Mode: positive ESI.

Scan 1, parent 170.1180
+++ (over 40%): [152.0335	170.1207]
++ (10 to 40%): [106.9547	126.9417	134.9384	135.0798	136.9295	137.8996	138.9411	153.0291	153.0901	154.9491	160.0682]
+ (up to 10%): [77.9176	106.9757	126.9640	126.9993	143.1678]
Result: Neutral losses: NH3 to 153.0901, H2O + NH3 to 135.0798. tR 8.6 min.

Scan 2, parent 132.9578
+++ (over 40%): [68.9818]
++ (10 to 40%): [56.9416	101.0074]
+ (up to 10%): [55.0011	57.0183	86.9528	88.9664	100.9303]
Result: Likely inorganic or metal-containing ion. Estimated probability 0.80. tR 8.6 min.

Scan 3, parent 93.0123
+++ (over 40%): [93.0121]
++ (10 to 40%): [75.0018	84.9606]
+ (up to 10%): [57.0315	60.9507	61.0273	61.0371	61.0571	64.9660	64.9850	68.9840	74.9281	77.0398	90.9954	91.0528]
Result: Ion formula probably CH5N2OS+. A better scan would help confirm this. tR 8.6 min.

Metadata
Source: Mus musculus
Acquired on: 6545 Q-TOF LC/MS
Sample metadata: treatment: LPS-induced ARDS, no EV; extract: chloroform-methanol-water (1:3:1); material: bronchoalveolar lavage fluid; health: ARDS model; latitude and longitude as deposited: 40.00 N, 83.02 W
Dataset: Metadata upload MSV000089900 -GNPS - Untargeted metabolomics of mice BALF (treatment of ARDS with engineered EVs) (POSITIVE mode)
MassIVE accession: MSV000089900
